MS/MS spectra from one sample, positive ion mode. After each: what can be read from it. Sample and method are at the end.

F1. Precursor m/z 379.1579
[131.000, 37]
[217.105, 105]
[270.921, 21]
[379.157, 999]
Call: Tentative composition C14H28NaO10+. (p = 0.84). Observed at 1.4 min.
Possible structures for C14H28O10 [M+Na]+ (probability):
  OCCOCCOCCOCCOC1OC(CO)C(O)C(O)C1O: 0.12
  CCC(O)C(O)C(O)C(O)CCOC1OC(CO)C(O)C(O)C1O: 0.04
  something else: 0.84
Annotated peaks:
  379.157: C14H28NaO10+ (precursor)
  217.105: C8H18NaO5+

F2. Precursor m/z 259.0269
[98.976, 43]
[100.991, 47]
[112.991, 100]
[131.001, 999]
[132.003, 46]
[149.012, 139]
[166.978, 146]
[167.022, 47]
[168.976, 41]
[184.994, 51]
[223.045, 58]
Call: Reads as metal adduct ion. (p = 0.82). Observed at 1.7 min.

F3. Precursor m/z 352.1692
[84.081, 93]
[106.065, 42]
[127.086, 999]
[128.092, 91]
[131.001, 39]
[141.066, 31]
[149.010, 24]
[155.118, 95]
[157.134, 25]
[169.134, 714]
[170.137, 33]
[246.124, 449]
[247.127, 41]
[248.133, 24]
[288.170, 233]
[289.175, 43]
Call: Candidate ion formulas, none certain: C17H26N3O3S+ 0.84. Top candidate: [M+H]+ of C17H25N3O3S. If C17H26N3O3S+: fragments: 288.170 C16H22N3O2+, 246.124 C13H16N3O2+, 169.134 C9H17N2O+, 155.118 C8H15N2O+, 127.086 C6H11N2O+, 106.065 C7H8N+, 84.081 C5H10N+. Observed at 3.8 min.

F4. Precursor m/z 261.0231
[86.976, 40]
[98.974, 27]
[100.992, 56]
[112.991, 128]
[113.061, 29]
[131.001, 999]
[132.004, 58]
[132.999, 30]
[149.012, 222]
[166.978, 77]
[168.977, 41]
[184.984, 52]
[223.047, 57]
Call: Candidate ion formulas, none certain: C13H7ClFN2O+ 0.11. Observed at 5.8 min.

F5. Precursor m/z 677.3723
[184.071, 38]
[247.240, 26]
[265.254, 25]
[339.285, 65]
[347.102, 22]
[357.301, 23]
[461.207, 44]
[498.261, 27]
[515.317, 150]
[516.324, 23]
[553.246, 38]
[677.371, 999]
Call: Tentative composition C31H58NaO14+. Observed at 7.0 min.

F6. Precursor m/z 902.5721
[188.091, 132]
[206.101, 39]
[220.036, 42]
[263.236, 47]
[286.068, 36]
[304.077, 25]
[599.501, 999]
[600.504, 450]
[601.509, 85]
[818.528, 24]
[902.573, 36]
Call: Likely formula C47H84NO13P ([M+H]+, ion C47H85NO13P+). Observed at 10.1 min.

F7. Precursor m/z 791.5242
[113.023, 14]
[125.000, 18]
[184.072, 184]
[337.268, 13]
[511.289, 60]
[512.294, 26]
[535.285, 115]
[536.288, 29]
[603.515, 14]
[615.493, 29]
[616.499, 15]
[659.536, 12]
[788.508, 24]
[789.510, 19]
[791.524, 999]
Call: Precursor loses C6H8O6 to 615.493. Low-mass fragments fit 113.023 C5H5O3+. Observed at 10.9 min.

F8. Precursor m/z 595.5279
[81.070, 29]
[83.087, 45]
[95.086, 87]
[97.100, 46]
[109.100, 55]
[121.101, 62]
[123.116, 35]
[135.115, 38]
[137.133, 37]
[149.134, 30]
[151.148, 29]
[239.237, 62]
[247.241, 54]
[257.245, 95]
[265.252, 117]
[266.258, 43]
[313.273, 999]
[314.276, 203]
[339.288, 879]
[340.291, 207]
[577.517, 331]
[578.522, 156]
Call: Composition C37H71O5+; not identified further. Observed at 11.0 min.

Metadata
Source given for the study: food metagenome
Mass spectrometer: maXis
Preparation in this study: Ethanol extraction; C18 reversed-phase UPLC with Bruker maXis Impact QTOF mass spectrometry.
Study design: Untargeted metabolomics of food samples from a human diet study, extracted with ethanol and analysed by LC-MS on a QTOF instrument.
Sample: method: C18 RP-UPLC, Bruker maXis Impact QTOF; extract: ethanol; material: food
Project: ONR - Human Diet - QTOF
Keywords: food
Repository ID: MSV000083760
